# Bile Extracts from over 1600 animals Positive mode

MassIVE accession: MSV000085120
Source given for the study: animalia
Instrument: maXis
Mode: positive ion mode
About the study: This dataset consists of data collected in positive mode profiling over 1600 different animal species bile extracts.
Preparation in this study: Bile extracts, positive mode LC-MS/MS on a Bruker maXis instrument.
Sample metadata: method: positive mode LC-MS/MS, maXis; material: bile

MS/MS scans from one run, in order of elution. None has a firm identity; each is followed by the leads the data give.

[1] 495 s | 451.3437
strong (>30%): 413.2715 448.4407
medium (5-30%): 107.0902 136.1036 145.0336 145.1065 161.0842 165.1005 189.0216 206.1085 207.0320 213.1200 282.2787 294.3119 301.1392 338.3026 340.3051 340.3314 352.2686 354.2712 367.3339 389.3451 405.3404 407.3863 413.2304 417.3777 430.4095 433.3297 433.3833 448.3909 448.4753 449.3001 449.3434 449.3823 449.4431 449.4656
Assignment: Losses from the precursor: CH2O2 to 405.3404. Formula: undetermined. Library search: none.

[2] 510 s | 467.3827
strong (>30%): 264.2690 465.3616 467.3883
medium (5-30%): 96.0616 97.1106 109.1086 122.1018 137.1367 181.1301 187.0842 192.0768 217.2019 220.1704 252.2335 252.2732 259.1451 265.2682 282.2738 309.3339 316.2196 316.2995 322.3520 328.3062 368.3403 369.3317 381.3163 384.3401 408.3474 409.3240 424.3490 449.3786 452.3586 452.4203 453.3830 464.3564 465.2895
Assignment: Best ion formula, uncertain: C27H51N2O4+.

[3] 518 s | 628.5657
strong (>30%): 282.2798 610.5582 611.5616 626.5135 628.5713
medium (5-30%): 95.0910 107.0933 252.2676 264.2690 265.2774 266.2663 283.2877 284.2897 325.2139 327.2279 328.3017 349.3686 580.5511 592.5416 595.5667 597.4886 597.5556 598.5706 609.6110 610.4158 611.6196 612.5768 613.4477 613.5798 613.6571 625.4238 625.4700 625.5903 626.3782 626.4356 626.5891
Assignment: Likely the lipid Cer 41:5;O2 (C41H73NO3, [M+H]+). Estimated probability 0.74.
Peak formulas, by exact mass: m/z 252.2676 C17H34N+; m/z 264.2690 C18H34N+; m/z 282.2798 C18H36NO+; m/z 325.2139 C22H29O2+; m/z 328.3017 C23H38N+; m/z 592.5416 C41H70NO+ (2 H2O lost); m/z 610.5582 C41H72NO2+ (H2O lost); m/z 611.5616 C41H73NO2+•; m/z 628.5713 C41H74NO3+ precursor

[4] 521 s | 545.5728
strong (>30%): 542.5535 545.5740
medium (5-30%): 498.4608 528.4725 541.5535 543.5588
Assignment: Formula candidates: C37H73N2+, score 0.23. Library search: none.

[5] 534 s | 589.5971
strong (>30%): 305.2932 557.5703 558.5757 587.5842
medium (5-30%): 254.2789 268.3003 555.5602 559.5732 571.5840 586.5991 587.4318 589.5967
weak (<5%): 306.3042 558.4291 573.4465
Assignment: Reads as inorganic or metal-containing ion. A better scan would help confirm this. Estimated probability 0.73.

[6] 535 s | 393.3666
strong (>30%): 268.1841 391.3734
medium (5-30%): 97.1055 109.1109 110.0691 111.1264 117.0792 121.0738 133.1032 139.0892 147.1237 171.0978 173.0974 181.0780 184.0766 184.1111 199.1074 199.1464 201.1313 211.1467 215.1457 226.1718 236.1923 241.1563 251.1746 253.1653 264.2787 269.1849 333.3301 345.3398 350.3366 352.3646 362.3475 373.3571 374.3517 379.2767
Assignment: Fragments with one fitting formula: 147.1237 C5H15N4O+. Formula: undetermined. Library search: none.

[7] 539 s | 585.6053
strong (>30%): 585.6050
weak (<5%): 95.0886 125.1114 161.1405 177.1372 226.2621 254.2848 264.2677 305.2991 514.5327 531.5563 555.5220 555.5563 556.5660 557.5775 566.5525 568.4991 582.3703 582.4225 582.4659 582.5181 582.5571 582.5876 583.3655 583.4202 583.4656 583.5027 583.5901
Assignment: Losses from the precursor: C2H4 to 557.5775. Fragments with one fitting formula: 161.1405 C6H17N4O+. Formula: undetermined. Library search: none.

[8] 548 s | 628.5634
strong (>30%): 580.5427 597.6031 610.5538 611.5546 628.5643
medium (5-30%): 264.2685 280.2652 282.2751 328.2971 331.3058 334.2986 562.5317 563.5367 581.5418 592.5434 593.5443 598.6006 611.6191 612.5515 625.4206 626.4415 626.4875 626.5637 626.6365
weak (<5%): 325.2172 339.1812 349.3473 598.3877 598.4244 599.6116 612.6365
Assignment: Ion C41H74NO3+, likely [M+H]+ of C41H73NO3; structure open. Estimated probability 0.78.
Peak formulas, by exact mass: m/z 264.2685 C18H34N+; m/z 280.2652 C18H34NO+; m/z 325.2172 C22H29O2+; m/z 349.3473 C24H45O+; m/z 563.5367 C37H71O3+ (C4H3N lost); m/z 580.5427 C40H70NO+ (CH4O2 lost); m/z 592.5434 C41H70NO+ (2 H2O lost); m/z 610.5538 C41H72NO2+ (H2O lost); m/z 628.5643 C41H74NO3+ precursor

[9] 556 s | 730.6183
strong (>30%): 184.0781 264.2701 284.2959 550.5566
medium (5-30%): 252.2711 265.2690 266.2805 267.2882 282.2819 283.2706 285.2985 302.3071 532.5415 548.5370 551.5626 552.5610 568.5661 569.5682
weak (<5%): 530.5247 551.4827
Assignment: A weak lead: HexCer 36:0;O2, C42H83NO8, [M+H]+. Estimated probability 0.54.
Peak formulas, by exact mass: m/z 264.2701 C18H34N+; m/z 284.2959 C18H38NO+; m/z 302.3071 C18H40NO2+; m/z 532.5415 C36H70NO+; m/z 548.5370 C36H70NO2+; m/z 550.5566 C36H72NO2+; m/z 568.5661 C36H74NO3+; m/z 569.5682 C40H73O+

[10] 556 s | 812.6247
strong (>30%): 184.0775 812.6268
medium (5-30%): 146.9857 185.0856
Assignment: Best ion formula, uncertain: C44H87NNaO10+. Another ion of the same compound would help confirm this.

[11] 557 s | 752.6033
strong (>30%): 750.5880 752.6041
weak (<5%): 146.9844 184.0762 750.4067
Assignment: Best ion formula, uncertain: C42H83NNaO8+. Another ion of the same compound would help confirm this.

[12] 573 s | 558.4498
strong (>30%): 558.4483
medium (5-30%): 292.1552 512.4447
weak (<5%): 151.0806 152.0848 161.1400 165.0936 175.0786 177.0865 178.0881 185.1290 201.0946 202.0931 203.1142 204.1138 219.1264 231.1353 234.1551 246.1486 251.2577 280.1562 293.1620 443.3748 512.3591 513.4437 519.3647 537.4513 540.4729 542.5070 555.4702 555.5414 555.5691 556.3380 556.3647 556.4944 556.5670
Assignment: Best ion formula, uncertain: C35H60NO4+.

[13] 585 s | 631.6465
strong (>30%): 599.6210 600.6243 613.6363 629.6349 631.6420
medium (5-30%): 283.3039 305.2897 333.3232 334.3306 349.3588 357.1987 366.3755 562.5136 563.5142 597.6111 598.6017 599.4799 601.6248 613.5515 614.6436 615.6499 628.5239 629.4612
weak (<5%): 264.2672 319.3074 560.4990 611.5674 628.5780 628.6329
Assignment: Reads as inorganic or metal-containing ion. Estimated probability 0.80.

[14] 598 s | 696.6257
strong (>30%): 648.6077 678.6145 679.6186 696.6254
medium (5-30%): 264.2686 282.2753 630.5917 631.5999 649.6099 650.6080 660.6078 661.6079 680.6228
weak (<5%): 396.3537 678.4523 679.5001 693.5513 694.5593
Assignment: Likely the lipid Cer 46:6;O2 (C46H81NO3, [M+H]+). Estimated probability 0.90.
Peak formulas, by exact mass: m/z 264.2686 C18H34N+; m/z 630.5917 C42H78O3+•; m/z 631.5999 C42H79O3+ (C4H3N lost); m/z 648.6077 C45H78NO+ (CH4O2 lost); m/z 660.6078 C46H78NO+ (2 H2O lost); m/z 678.6145 C46H80NO2+ (H2O lost); m/z 696.6254 C46H82NO3+ precursor

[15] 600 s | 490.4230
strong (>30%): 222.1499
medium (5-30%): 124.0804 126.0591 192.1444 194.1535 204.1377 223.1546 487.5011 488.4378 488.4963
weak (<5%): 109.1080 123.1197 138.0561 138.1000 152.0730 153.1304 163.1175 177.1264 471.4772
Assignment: Best ion formula, uncertain: C31H56NO3+. Estimated probability 0.55.
Peak formulas, by exact mass: m/z 138.0561 C7H8NO2+; m/z 177.1264 C12H17O+; m/z 194.1535 C12H20NO+; m/z 204.1377 C13H18NO+; m/z 222.1499 C13H20NO2+

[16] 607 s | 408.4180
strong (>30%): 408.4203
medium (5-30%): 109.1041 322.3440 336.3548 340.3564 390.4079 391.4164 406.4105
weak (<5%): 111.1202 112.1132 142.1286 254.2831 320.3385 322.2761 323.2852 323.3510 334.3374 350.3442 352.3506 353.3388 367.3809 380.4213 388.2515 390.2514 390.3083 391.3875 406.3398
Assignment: Best ion formula, uncertain: C27H54NO+.
